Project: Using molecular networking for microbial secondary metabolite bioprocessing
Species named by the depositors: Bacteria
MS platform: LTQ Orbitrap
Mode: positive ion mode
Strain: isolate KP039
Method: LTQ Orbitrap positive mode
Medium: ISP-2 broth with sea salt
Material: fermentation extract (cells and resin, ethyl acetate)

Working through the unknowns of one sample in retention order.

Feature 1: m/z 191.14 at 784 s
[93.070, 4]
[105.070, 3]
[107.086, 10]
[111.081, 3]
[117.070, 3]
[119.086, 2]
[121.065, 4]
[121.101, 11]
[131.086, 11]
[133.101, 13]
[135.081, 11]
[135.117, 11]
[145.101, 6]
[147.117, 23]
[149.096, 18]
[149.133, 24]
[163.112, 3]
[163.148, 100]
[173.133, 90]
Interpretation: Fragments with one fitting formula: 149.133 C11H17+, 147.117 C11H15+, 145.101 C11H13+, 135.117 C10H15+, 133.101 C10H13+, 131.086 C10H11+, 121.101 C9H13+. No formula scored well. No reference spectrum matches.

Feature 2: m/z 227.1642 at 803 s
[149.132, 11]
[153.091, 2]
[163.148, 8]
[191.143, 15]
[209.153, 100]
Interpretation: Fragments with one fitting formula: 163.148 C12H19+, 149.132 C11H17+. No formula scored well. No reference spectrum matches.

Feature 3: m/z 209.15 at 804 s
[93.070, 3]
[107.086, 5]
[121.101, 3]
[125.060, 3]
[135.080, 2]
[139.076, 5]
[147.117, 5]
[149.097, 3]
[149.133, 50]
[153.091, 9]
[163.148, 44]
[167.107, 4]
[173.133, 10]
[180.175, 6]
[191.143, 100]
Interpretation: No formula scored well. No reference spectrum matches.

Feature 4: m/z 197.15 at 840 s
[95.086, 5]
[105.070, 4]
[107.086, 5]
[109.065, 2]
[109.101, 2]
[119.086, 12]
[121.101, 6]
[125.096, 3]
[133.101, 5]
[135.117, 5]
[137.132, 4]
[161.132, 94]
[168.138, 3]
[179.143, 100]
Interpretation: No formula scored well. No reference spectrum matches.

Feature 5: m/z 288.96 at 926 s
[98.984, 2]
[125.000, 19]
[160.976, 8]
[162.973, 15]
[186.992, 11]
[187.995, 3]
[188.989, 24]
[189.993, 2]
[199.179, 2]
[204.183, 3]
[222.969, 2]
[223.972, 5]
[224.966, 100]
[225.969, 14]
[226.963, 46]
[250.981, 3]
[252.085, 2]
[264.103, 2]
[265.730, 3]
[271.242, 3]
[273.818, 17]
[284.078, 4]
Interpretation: Likely inorganic or metal-containing ion. (p = 0.80)

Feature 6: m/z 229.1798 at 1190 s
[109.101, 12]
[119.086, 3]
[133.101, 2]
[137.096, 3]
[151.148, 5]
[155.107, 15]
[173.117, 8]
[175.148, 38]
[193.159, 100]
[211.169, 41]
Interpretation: Fragments with one fitting formula: 173.117 C9H17O3+, 155.107 C9H15O2+, 151.148 C11H19+, 109.101 C8H13+. No formula scored well. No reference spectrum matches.

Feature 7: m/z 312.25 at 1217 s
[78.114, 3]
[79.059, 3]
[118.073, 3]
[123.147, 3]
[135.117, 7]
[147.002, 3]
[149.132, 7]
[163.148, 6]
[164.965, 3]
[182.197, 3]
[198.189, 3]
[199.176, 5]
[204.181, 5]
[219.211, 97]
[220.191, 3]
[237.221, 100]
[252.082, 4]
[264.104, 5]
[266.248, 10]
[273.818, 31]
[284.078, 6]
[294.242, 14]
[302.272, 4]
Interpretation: No formula scored well. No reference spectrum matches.

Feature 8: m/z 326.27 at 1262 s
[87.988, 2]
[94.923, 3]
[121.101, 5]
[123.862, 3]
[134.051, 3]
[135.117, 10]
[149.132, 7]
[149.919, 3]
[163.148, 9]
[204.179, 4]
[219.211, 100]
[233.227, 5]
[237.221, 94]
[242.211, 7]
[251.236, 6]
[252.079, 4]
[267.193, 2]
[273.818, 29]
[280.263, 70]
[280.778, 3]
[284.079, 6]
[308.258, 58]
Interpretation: Fragments with one fitting formula: 163.148 C12H19+, 149.132 C11H17+, 135.117 C10H15+. No formula scored well. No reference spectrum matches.

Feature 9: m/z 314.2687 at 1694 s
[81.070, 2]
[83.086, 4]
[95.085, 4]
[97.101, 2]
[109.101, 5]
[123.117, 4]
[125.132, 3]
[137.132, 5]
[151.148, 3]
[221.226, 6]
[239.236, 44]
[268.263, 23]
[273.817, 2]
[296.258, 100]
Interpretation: Fragments with one fitting formula: 137.132 C10H17+, 109.101 C8H13+. No formula scored well. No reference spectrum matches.

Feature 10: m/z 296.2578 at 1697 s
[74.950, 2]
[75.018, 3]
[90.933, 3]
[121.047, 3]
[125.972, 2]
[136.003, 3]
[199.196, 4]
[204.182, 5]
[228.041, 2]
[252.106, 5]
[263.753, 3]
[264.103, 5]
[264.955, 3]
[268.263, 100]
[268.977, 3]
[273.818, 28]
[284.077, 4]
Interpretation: No formula scored well. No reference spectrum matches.

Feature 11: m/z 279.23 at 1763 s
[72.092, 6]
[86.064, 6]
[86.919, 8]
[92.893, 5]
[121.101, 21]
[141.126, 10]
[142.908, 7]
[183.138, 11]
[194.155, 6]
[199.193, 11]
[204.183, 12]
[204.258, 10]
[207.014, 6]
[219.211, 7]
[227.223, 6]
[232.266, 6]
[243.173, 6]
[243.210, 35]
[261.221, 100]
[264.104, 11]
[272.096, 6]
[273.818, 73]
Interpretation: Fragments with one fitting formula: 121.101 C9H13+. No formula scored well. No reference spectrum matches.
